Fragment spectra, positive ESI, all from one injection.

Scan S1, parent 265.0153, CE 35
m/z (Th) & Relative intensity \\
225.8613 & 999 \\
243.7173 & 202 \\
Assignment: Likely inorganic or metal-containing ion. This scan alone may not settle the call. Observed at 9.4 min.

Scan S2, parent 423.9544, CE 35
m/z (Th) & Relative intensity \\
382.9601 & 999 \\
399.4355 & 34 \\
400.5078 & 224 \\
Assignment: Likely inorganic or metal-containing ion. This scan alone may not settle the call. Observed at 9.4 min.

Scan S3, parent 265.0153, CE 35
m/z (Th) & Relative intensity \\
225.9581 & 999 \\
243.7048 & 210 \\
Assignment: Likely inorganic or metal-containing ion. This scan alone may not settle the call. Observed at 9.5 min.

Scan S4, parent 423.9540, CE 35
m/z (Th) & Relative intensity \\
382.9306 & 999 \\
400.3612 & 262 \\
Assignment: Likely inorganic or metal-containing ion. This scan alone may not settle the call. Observed at 9.5 min.

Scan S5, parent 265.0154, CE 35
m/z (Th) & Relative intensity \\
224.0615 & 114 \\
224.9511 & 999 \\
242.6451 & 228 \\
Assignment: Likely inorganic or metal-containing ion. This scan alone may not settle the call. Observed at 9.5 min.

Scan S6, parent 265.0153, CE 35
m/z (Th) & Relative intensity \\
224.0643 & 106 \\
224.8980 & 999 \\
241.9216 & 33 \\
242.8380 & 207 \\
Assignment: Likely inorganic or metal-containing ion. Observed at 9.6 min.

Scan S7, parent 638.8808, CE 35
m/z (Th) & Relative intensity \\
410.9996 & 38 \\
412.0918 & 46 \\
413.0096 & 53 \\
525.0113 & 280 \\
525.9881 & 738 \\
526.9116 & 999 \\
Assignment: Likely inorganic or metal-containing ion. Observed at 9.6 min.

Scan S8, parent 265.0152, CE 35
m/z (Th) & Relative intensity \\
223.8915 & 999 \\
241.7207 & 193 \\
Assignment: Likely inorganic or metal-containing ion. This scan alone may not settle the call. Observed at 9.7 min.

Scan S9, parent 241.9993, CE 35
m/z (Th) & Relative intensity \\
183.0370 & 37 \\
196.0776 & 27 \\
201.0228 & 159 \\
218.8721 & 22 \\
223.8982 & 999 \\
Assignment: Likely inorganic or metal-containing ion. Observed at 9.7 min.

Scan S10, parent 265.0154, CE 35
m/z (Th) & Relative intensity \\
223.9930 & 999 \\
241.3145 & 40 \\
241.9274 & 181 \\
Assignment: Likely inorganic or metal-containing ion. This scan alone may not settle the call. Observed at 9.8 min.

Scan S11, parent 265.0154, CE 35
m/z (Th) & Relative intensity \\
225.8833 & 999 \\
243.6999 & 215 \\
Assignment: Likely inorganic or metal-containing ion. This scan alone may not settle the call. Observed at 9.8 min.

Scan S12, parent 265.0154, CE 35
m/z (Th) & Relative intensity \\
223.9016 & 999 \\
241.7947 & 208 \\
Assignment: Likely inorganic or metal-containing ion. This scan alone may not settle the call. Observed at 9.9 min.

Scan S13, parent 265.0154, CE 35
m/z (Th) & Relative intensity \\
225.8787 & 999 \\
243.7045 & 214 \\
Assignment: Likely inorganic or metal-containing ion. This scan alone may not settle the call. Observed at 9.9 min.

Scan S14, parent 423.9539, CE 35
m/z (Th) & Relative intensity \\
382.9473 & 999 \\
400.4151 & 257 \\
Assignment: Likely inorganic or metal-containing ion. This scan alone may not settle the call. Observed at 9.9 min.

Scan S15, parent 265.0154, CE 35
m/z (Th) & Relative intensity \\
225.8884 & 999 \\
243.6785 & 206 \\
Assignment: Likely inorganic or metal-containing ion. This scan alone may not settle the call. Observed at 9.9 min.

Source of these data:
Listed for the study as a whole: Petroselinum crispum, blank sample
Acquired on: LTQ-FT (Thermo Fisher Scientific)
This injection: cultivar: Paramount; organism: Petroselinum crispum; treatment: cultivation shelf grown, 15N labeled; tissue: shoot
Dataset: LC-MS analysis of parsley
